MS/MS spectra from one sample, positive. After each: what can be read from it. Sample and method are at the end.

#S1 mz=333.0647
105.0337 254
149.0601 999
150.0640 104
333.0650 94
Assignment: [M+Na]+ of C12H14N4O4S, probably Sulfadimethoxine, COc1cc(NS(=O)(=O)c2ccc(N)cc2)nc(OC)n1. Class: Benzene and substituted derivatives. This ion alone may not settle the call. tR 3.9 min.
Fragment ions: 105.0337 C7H5O+; 333.0650 precursor

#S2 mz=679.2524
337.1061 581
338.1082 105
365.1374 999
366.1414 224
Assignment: Ion formula probably C38H40NaO10+. This ion alone may not settle the call. tR 3.4 min.

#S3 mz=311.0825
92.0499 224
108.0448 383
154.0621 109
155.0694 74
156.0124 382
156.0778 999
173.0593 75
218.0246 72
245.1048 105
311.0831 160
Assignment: [M+H]+ of C12H14N4O4S, probably Sulfadimethoxine, COc1cc(NS(=O)(=O)c2ccc(N)cc2)nc(OC)n1. Class: Benzene and substituted derivatives. tR 3.9 min.
Structure candidates for C12H14N4O4S [M+H]+, most likely first: Sulfadimethoxine, COc1cc(NS(=O)(=O)c2ccc(N)cc2)nc(OC)n1 79%; sulphamoprine, COc1cc(OC)nc(NS(=O)(=O)c2ccc(N)cc2)n1 9%; Sulfadoxine, COc1ncnc(NS(=O)(=O)c2ccc(N)cc2)c1OC 5%; none of these 7%
Fragment ions: 92.0499 C6H6N+ from *c1ccc(N)cc1; 108.0448 C6H6NO+; 154.0621 C6H8N3O2+ from *Nc1cc(OC)nc(OC)n1; 156.0124 C6H6NO2S+ from *S(=O)(=O)c1ccc(N)cc1; 156.0778 C6H10N3O2+ from *Nc1cc(OC)nc(OC)n1; 218.0246 C6H8N3O4S+ from *S(=O)(=O)Nc1cc(OC)nc(OC)n1; 245.1048 C12H13N4O2+; 311.0831 precursor

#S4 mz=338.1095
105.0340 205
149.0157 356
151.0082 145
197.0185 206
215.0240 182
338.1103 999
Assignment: Ion formula probably C18H18NaO5+. What was isolated is the M+1 isotope of that ion. tR 4.2 min.

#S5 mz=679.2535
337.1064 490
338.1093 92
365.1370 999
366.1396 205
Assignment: Tentative formulas, best first: C40H39O10+, score 0.12. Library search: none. tR 2.3 min.

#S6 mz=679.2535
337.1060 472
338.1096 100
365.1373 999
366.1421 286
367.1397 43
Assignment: Tentative formulas, best first: C40H39O10+, score 0.14. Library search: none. tR 3.9 min.

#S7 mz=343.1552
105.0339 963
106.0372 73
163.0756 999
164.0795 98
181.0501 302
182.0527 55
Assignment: [M+H]+ of C20H22O5; best candidate, uncertain: Di(propylene glycol) dibenzoate, CC(COCC(C)OC(=O)c1ccccc1)OC(=O)c1ccccc1. Class: Benzene and substituted derivatives. tR 3.3 min.
Structure candidates for C20H22O5 [M+H]+, most likely first: Di(propylene glycol) dibenzoate, CC(COCC(C)OC(=O)c1ccccc1)OC(=O)c1ccccc1 60%; 2-(2-benzoyloxypropoxy)propyl benzoate, CC(COC(=O)c1ccccc1)OCC(C)OC(=O)c1ccccc1 11%; 3-(3-benzoyloxypropoxy)propyl benzoate, O=C(OCCCOCCCOC(=O)c1ccccc1)c1ccccc1 10%; 2-(1-benzoyloxypropan-2-yloxy)propyl benzoate, CC(COC(=O)c1ccccc1)OC(C)COC(=O)c1ccccc1 9%; none of these 10%
Fragment ions: 105.0339 C7H5O+; 163.0756 C10H11O2+; 181.0501 C9H9O4+

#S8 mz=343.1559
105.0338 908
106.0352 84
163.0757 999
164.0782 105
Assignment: [M+H]+ of C20H22O5; best candidate, uncertain: Di(propylene glycol) dibenzoate, CC(COCC(C)OC(=O)c1ccccc1)OC(=O)c1ccccc1. Class: Benzene and substituted derivatives. tR 2.8 min.
Structure candidates for C20H22O5 [M+H]+, most likely first: Di(propylene glycol) dibenzoate, CC(COCC(C)OC(=O)c1ccccc1)OC(=O)c1ccccc1 61%; 2-(2-benzoyloxypropoxy)propyl benzoate, CC(COC(=O)c1ccccc1)OCC(C)OC(=O)c1ccccc1 11%; 3-(3-benzoyloxypropoxy)propyl benzoate, O=C(OCCCOCCCOC(=O)c1ccccc1)c1ccccc1 10%; 2-(1-benzoyloxypropan-2-yloxy)propyl benzoate, CC(COC(=O)c1ccccc1)OC(C)COC(=O)c1ccccc1 9%; none of these 9%
Fragment ions: 105.0338 C7H5O+; 163.0757 C10H11O2+

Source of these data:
Species: Homo sapiens
MS platform: maXis
Preparation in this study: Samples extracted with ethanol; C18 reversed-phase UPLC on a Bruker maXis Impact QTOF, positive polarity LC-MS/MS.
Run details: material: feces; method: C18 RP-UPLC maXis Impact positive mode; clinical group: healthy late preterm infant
